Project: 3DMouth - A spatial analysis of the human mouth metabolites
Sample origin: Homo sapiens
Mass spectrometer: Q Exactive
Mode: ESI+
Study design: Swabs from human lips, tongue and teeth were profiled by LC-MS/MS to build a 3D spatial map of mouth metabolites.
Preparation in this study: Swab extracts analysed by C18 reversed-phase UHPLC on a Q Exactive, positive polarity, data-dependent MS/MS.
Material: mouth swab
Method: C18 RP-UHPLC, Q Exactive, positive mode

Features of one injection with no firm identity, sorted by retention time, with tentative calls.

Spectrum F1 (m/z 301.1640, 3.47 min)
strong (>30%): 111.044 [C6H7O2+] 149.096 [C10H13O+] 155.070 173.081 301.164 [C15H25O6+ precursor]
medium (5-30%): 83.050 [C5H7O+] 89.024 [C3H5O3+] 91.055 [C7H7+] 101.060 [C5H9O2+] 121.101 [C9H13+] 129.055 [C6H9O3+] 131.086 [C10H11+] 133.101 150.099 151.112 [C10H15O+] 174.084 177.091 193.122 [C12H17O2+] 195.102 [C11H15O3+] 217.107 [C10H17O5+ (C5H8O lost)] 221.117 [C13H17O3+ (C2H8O3 lost)] 239.128 [C13H19O4+ (C2H6O2 lost)] 283.154 [C15H23O5+ (H2O lost)] 284.157
weak (<5%): 93.070 [C7H9+] 107.086 [C8H11+] 112.048 156.074
ID: Tentative composition C15H25O6+.

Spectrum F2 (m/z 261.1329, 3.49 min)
strong (>30%): 155.070
medium (5-30%): 83.050 [C5H7O+] 111.044 [C6H7O2+] 127.075 [C7H11O2+] 129.055 [C6H9O3+] 156.073 173.081 217.107 [C10H17O5+ (C2H4O lost)] 261.133 [C12H21O6+ precursor]
weak (<5%): 89.060 [C4H9O2+] 113.060 [C6H9O2+]
ID: Tentative composition C12H21O6+. May be an in-source fragment.

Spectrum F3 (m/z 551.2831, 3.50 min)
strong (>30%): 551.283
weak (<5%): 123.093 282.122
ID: Ion C24H48KO11+, likely [M+K]+ of C24H48O11; structure open. This ion alone may not settle the call.

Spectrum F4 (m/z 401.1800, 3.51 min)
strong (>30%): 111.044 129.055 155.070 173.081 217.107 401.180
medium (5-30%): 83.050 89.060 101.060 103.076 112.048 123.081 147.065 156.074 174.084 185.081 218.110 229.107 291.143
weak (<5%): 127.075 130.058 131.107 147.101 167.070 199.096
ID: Likely magnesium adduct ion: MgC13H33N2O8S+.

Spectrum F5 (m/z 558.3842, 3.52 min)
strong (>30%): 87.045 [C4H7O2+] 89.060 [C4H9O2+] 103.076 [C5H11O2+] 147.101 [C7H15O3+] 558.384 [C26H56NO11+ precursor]
medium (5-30%): 85.065 [C5H9O+] 104.079 117.091 [C6H13O2+] 129.091 [C7H13O2+] 133.086 155.070 173.117 [C9H17O3+]
weak (<5%): 88.048 130.094 148.105 177.112 [C8H17O4+]
ID: Ion C26H56NO11+, likely [M+NH4]+ of C26H52O11; structure open. A better scan would help confirm this.
Structure candidates, most likely first: COCCOCCOCCOCCOCCOCCOCCOCCOCCCCC(=O)OC(C)(C)C as [M+NH4]+ (in silico) 0.06; CCCNCCOCCOCCOCCOCCOCCOCCOCCOCCOCCOCCOC as [M+H]+ 0.05; not listed 0.89

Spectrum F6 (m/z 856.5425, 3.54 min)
strong (>30%): 103.076 [C5H11O2+] 147.102 [C7H15O3+]
medium (5-30%): 87.045 [C4H7O2+] 89.060 [C4H9O2+] 104.080 117.091 [C6H13O2+] 133.086 856.548 [C38H82NO19+ precursor]
weak (<5%): 148.107
ID: Tentatively COCCOCCOCCOCCOCCOCCOCCOCCOCCOCCOCCOCCOCCOCCOCCOCCOCCOCCOC (C38H78O19, [M+NH4]+). Class: Organooxygen compounds.
Structure candidates for C38H78O19 [M+NH4]+, most likely first: COCCOCCOCCOCCOCCOCCOCCOCCOCCOCCOCCOCCOCCOCCOCCOCCOCCOCCOC 0.66; not listed 0.34

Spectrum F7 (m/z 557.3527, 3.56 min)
strong (>30%): 87.045 [C4H7O2+] 89.060 [C4H9O2+] 103.076 [C5H11O2+]
medium (5-30%): 85.065 [C5H9O+] 104.079 117.091 [C6H13O2+] 129.091 [C7H13O2+] 133.086 147.101 [C7H15O3+] 173.117 [C9H17O3+]
ID: Tentatively C=CCOCCOCCOCCOCCOCCOCCOCCOCCOCCOCCOCCOC (C26H52O12, [M+H]+).
Structure candidates for C26H52O12 [M+H]+, most likely first: C=CCOCCOCCOCCOCCOCCOCCOCCOCCOCCOCCOCCOC 0.61; COCCOCCOCCOCCOCCOCCOCCOCCOCCOCCOC1CCCCO1 0.06; C=COCCCOCCOCCOCCOCCOCCOCCOCCOCCOCCOCCOC 0.03; not listed 0.30

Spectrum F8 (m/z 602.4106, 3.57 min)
strong (>30%): 87.045 [C4H7O2+] 103.076 [C5H11O2+] 147.101 [C7H15O3+] 602.411 [C28H60NO12+ precursor]
medium (5-30%): 85.065 [C5H9O+] 89.060 [C4H9O2+] 104.079 117.091 [C6H13O2+] 129.091 [C7H13O2+] 133.086 173.117 [C9H17O3+] 177.112 [C8H17O4+]
weak (<5%): 131.070 148.105 155.070 173.081 217.107 [C10H17O5+] 219.076
ID: Tentative composition C28H60NO12+.
Structure candidates for C28H56O12 [M+NH4]+, most likely first: C=CCOCCOCCOCCOCCOCCOCCOCCOCCOCCOCCOCCOC(C)C 0.11; not listed 0.89

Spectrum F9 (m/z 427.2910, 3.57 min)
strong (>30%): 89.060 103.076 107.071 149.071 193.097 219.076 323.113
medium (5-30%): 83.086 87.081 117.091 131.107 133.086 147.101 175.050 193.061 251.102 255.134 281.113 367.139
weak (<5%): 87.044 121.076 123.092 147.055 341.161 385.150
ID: Tentative composition C20H43O9+. Some main peaks are unassigned, so the spectrum may be mixed.

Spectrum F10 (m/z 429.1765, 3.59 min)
strong (>30%): 107.071 [C4H11O3+] 149.071 [C8H9N2O+] 193.097 [C10H13N2O2+] 219.076 [C11H11N2O3+]
medium (5-30%): 89.060 103.076 [C5H11O2+] 133.086 150.075 175.050 [C9H7N2O2+] 194.100 220.079 255.134 [C12H19N2O4+] 281.113 [C13H17N2O5+] 323.113 [C17H15N4O3+] 324.116 429.176 [C21H25N4O6+ precursor]
weak (<5%): 121.076 123.092 147.055 [C8H7N2O+] 147.101 193.061 [C9H9N2O3+] 367.139 [C19H19N4O4+ (C2H6O2 lost)] 385.150
ID: Tentative composition C21H25N4O6+.
Structure candidates for C21H24N4O6 [M+H]+, most likely first: Cc1ccc(NC(=O)Nc2ccc(C)c(NC(=O)OCCOCCO)c2)cc1N=C=O (in silico) 0.14; not listed 0.86

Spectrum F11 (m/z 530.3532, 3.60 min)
strong (>30%): 87.045 [C4H7O2+] 89.060 [C4H9O2+] 103.076 [C5H11O2+] 147.101 [C7H15O3+]
medium (5-30%): 85.065 [C5H9O+] 117.091 [C6H13O2+] 129.091 [C7H13O2+] 133.086 173.117 [C9H17O3+] 530.355 [C24H52NO11+ precursor]
weak (<5%): 104.079 131.107 [C7H15O2+] 177.112 [C8H17O4+]
ID: Tentatively C=CCOCCOCCOCCOCCOCCOCCOCCOCCOCCOCCOC (C24H48O11, [M+NH4]+).
Structure candidates for C24H48O11 [M+NH4]+, most likely first: C=CCOCCOCCOCCOCCOCCOCCOCCOCCOCCOCCOC 0.53; C=COCCCOCCOCCOCCOCCOCCOCCOCCOCCOCCOC 0.03; not listed 0.44

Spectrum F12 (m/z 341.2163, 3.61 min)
strong (>30%): 89.060 [C4H9O2+] 103.076 [C5H11O2+] 133.086
medium (5-30%): 104.079 147.101 [C7H15O3+] 177.112 [C8H17O4+]
weak (<5%): 87.044 90.063 107.071 134.089
ID: [M+H]+ of C15H32O8; a weak lead is COCCOCCOCCOCCOCCOCCOCCO or something close to it.
Structure candidates for C15H32O8 [M+H]+, most likely first: COCCOCCOCCOCCOCCOCCOCCO 0.50; not listed 0.50

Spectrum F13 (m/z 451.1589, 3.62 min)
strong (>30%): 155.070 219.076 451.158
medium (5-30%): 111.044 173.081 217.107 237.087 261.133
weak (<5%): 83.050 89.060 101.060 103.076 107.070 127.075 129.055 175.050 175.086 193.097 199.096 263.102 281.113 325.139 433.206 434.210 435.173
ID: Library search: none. Ranked ion formulas (unconfirmed): C17H27N2O12+ (93% of fragment height). Fragments with one fitting formula: 89.060 C4H9O2+.

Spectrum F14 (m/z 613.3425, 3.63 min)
strong (>30%): 89.060 [C4H9O2+] 155.070 173.081
medium (5-30%): 83.050 [C5H7O+] 87.045 [C4H7O2+] 111.044 [C6H7O2+] 127.075 [C7H11O2+] 129.055 [C6H9O3+] 133.086 137.060 [C8H9O2+] 156.073 174.084 199.096 [C10H15O4+] 217.107 [C10H17O5+] 261.133 [C12H21O6+] 305.159 [C14H25O7+]
weak (<5%): 101.060 [C5H9O2+] 109.065 [C7H9O+] 113.060 177.112 181.086 262.136 349.185
ID: Ion C28H53O14+, likely [M+H]+ of C28H52O14; structure open.

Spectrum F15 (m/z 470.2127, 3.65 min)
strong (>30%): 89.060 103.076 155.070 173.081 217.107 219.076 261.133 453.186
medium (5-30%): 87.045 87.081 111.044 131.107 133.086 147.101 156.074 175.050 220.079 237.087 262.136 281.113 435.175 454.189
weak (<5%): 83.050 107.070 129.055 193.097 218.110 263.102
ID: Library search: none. Ranked ion formulas (unconfirmed): C25H32N3O4S+ (100% of fragment height). Neutral losses: NH3 to 453.186. Fragments with one fitting formula: 89.060 C4H9O2+, 87.045 C4H7O2+. Commonly read as 89.060 (polyethylene glycol unit), though other structures fit.

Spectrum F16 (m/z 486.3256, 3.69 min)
strong (>30%): 87.045 [C4H7O2+] 89.060 [C4H9O2+] 103.076 [C5H11O2+] 147.101 [C7H15O3+]
medium (5-30%): 85.065 [C5H9O+] 104.079 117.091 [C6H13O2+] 129.091 [C7H13O2+] 131.107 [C7H15O2+] 133.086 173.117 [C9H17O3+] 486.328 [C22H48NO10+ precursor]
weak (<5%): 87.081 177.112 [C8H17O4+]
ID: Tentatively C=CCOCCOCCOCCOCCOCCOCCOCCOCCOCCOC (C22H44O10, [M+NH4]+).
Structure candidates for C22H44O10 [M+NH4]+, most likely first: C=CCOCCOCCOCCOCCOCCOCCOCCOCCOCCOC 0.61; not listed 0.39

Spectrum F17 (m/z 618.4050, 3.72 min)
strong (>30%): 89.060 [C4H9O2+] 103.076 [C5H11O2+] 147.101 [C7H15O3+]
medium (5-30%): 85.065 [C5H9O+] 87.045 [C4H7O2+] 87.081 [C5H11O+] 117.091 [C6H13O2+] 129.091 [C7H13O2+] 131.107 [C7H15O2+] 133.086 173.120 175.133 [C9H19O3+] 177.112 [C8H17O4+] 618.408 [C28H60NO13+ precursor]
ID: Tentatively C=CCOCCOCCOCCOCCOCCOCCOCCOCCOCCOCCOCCOCCOC (C28H56O13, [M+NH4]+). Class: Organooxygen compounds.
Structure candidates for C28H56O13 [M+NH4]+, most likely first: C=CCOCCOCCOCCOCCOCCOCCOCCOCCOCCOCCOCCOCCOC 0.57; COCCOCCOCCOCCOCCOCCOCCOCCOCCOCCOCCOC1CCCCO1 0.05; C=COCCCOCCOCCOCCOCCOCCOCCOCCOCCOCCOCCOCCOC 0.03; not listed 0.35

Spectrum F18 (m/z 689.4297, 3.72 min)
strong (>30%): 87.045 [C4H7O2+] 89.060 [C4H9O2+] 103.076 [C5H11O2+]
medium (5-30%): 85.065 [C5H9O+] 104.079 117.091 [C6H13O2+] 129.091 [C7H13O2+] 133.086 147.101 [C7H15O3+] 173.117 [C9H17O3+]
weak (<5%): 177.112
ID: Tentative composition C32H65O15+.

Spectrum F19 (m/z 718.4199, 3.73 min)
strong (>30%): 89.060 [C4H9O2+] 155.070 173.081 217.107 [C10H17O5+] 261.133 [C12H21O6+]
medium (5-30%): 83.050 [C5H7O+] 87.044 [C4H7O2+] 109.065 [C7H9O+] 111.044 [C6H7O2+] 129.055 [C6H9O3+] 133.086 137.060 [C8H9O2+] 156.073 174.084 177.112 [C8H17O4+] 181.086 [C10H13O3+] 199.096 [C10H15O4+] 262.136 305.159 [C14H25O7+] 349.185 [C16H29O8+] 701.394 [C32H61O16+ (NH3 lost)] 718.420 [C32H64NO16+ precursor]
weak (<5%): 101.060 127.075 [C7H11O2+] 218.110 243.122 287.148 393.211
ID: Ion C32H64NO16+, likely [M+NH4]+ of C32H60O16; structure open.
